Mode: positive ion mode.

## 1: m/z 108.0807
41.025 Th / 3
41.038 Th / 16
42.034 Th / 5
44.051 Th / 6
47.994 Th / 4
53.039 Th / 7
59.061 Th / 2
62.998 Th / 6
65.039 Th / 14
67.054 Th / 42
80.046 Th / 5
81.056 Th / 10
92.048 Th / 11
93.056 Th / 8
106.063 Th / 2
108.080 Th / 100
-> Tentative composition C7H10N+. This spectrum alone may not be enough to confirm it. Observed at 100.6 min.
Peaks: m/z 41.038 C3H5+ (C4H5N lost); m/z 42.034 C2H4N+ (C5H6 lost); m/z 53.039 C4H5+ (C3H5N lost); m/z 65.039 C5H5+ (C2H5N lost); m/z 67.054 C5H7+ (C2H3N lost); m/z 92.048 C6H6N+ (CH4 lost); m/z 108.080 C7H10N+ (precursor)

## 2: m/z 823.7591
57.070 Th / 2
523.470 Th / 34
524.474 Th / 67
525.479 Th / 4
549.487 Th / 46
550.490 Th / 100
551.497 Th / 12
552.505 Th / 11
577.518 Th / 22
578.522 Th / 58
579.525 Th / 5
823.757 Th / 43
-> Composition C51H100NO6+; not identified further. What was isolated is the M+1 isotope of that ion. Observed at 100.7 min.

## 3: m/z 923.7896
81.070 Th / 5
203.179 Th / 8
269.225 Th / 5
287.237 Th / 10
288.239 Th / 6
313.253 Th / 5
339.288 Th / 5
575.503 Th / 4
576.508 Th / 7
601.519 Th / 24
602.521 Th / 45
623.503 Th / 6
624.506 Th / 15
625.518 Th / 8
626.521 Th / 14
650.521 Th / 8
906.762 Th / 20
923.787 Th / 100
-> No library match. No formula scored well. Precursor loses NH3 to 906.762. Fragments with one fitting formula: 81.070 C6H9+. Observed at 101.1 min.

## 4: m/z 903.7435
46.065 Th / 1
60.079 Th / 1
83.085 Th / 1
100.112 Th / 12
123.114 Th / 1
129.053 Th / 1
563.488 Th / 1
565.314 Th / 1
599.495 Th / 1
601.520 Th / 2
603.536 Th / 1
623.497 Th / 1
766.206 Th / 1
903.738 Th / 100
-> Composition C57H100NaO6+; not identified further. Another ion of the same compound would help confirm this. Observed at 101.1 min.

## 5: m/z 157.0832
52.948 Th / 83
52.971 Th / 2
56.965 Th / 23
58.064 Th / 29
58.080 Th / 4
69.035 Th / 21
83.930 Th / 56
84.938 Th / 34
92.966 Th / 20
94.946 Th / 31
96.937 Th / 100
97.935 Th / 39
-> Likely inorganic or metal-containing ion. Observed at 101.3 min.

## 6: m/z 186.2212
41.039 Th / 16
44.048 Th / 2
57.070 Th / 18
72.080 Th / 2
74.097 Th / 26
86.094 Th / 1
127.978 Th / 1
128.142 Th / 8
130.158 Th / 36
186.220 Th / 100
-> Composition C12H28N+; not identified further. Observed at 101.6 min.
Peaks: m/z 41.039 C3H5+; m/z 57.070 C4H9+; m/z 72.080 C4H10N+; m/z 74.097 C4H12N+; m/z 186.220 C12H28N+ (precursor)

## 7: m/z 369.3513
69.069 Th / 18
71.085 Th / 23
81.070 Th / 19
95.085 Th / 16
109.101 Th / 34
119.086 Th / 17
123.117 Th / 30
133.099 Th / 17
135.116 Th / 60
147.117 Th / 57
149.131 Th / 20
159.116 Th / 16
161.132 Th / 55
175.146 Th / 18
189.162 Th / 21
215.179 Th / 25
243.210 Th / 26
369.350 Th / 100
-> [M+H-2H2O]+ of C27H48O2; a weak lead is 5-beta-cholestan-3-beta,6-beta-diol, CC(C)CCCC(C)C1CCC2C3CC(O)C4CC(O)CCC4(C)C3CCC12C or something close to it. Observed at 101.7 min.
Peaks: m/z 69.069 C5H9+; m/z 71.085 C5H11+; m/z 81.070 C6H9+; m/z 95.085 C7H11+; m/z 109.101 C8H13+; m/z 119.086 C9H11+; m/z 123.117 C9H15+; m/z 135.116 C10H15+; m/z 147.117 C11H15+; m/z 149.131 C11H17+; m/z 159.116 C12H15+; m/z 161.132 C12H17+; m/z 189.162 C14H21+; m/z 215.179 C16H23+; m/z 243.210 C18H27+; m/z 369.350 C27H45+ (precursor)
Chance of each structure: Cholesterol, CC(C)CCCC(C)C1CCC2C3CC=C4CC(O)CCC4(C)C3CCC12C as [M+H-H2O]+, p=0.30; 5-beta-cholestan-3-beta,6-beta-diol, CC(C)CCCC(C)C1CCC2C3CC(O)C4CC(O)CCC4(C)C3CCC12C as [M+H-2H2O]+, p=0.05; something else, p=0.65

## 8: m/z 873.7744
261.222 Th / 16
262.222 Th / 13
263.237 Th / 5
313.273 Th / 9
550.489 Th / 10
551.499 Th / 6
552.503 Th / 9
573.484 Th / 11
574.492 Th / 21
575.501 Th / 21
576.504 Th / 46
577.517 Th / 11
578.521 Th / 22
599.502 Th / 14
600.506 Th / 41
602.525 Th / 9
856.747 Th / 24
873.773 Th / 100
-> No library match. No formula scored well. Precursor loses NH3 to 856.747. Observed at 101.8 min.

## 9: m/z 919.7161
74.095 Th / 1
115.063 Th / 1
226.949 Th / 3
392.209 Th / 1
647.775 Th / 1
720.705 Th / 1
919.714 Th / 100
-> Tentative composition C57H100KO6+. Another ion of the same compound would help confirm this. Observed at 101.8 min.

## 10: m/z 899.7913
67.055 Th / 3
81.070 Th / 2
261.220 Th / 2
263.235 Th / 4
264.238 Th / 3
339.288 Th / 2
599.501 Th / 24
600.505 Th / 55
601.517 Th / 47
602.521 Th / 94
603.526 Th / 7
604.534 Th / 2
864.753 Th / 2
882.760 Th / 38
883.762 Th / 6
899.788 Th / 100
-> Composition C57H104NO6+; not identified further. What was isolated is the M+1 isotope of that ion. Observed at 101.9 min.

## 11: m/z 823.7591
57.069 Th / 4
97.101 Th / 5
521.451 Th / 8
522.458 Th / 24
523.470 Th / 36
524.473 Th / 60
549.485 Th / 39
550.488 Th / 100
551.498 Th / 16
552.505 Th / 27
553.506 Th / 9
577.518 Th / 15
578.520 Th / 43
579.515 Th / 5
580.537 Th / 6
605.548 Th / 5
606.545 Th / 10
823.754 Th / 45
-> Composition C51H100NO6+; not identified further. What was isolated is the M+1 isotope of that ion. Observed at 101.9 min.

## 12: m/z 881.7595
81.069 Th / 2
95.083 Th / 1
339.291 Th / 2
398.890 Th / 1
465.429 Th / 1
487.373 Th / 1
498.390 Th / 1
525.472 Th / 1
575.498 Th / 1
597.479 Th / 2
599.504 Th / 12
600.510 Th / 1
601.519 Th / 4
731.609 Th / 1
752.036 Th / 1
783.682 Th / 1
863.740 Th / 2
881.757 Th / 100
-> Tentative composition C57H101O6+. Observed at 102.0 min.
Peaks: m/z 465.429 C30H57O3+; m/z 599.504 C39H67O4+; m/z 601.519 C39H69O4+; m/z 783.682 C51H91O5+ (C6H10O lost); m/z 881.757 C57H101O6+ (precursor)

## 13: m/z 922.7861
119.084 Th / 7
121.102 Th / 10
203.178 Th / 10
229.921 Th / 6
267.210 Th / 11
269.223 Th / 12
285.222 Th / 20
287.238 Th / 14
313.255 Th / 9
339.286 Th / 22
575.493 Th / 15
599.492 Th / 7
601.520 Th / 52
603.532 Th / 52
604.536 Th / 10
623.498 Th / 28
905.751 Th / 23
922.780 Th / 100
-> Tentative composition C59H104NO6+. This spectrum alone may not be enough to confirm it. Observed at 102.1 min.

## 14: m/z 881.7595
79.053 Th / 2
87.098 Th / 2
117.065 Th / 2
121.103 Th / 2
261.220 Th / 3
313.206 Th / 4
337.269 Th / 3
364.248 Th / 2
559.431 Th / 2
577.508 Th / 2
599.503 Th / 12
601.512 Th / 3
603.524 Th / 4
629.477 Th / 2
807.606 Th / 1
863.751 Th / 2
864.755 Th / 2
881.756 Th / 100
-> Tentative composition C57H101O6+. Observed at 102.6 min.

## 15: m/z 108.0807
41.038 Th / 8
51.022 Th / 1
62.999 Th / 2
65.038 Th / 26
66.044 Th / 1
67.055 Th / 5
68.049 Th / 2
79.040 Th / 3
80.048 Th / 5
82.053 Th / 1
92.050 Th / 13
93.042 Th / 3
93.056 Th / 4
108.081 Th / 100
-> Tentative composition C7H10N+. This spectrum alone may not be enough to confirm it. Observed at 102.8 min.
Peaks: m/z 41.038 C3H5+ (C4H5N lost); m/z 51.022 C4H3+ (C3H7N lost); m/z 65.038 C5H5+ (C2H5N lost); m/z 67.055 C5H7+ (C2H3N lost); m/z 68.049 C4H6N+ (C3H4 lost); m/z 80.048 C5H6N+ (C2H4 lost); m/z 92.050 C6H6N+ (CH4 lost); m/z 108.081 C7H10N+ (precursor)
Chance of each structure for C7H9N [M+H]+: 2,6-Dimethylpyridine, Cc1cccc(C)n1, p=0.43; 2,4-Lutidine, Cc1ccnc(C)c1, p=0.11; something else, p=0.46

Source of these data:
Organism: Homo sapiens
Instrument: 6545 Q-TOF LC/MS
Data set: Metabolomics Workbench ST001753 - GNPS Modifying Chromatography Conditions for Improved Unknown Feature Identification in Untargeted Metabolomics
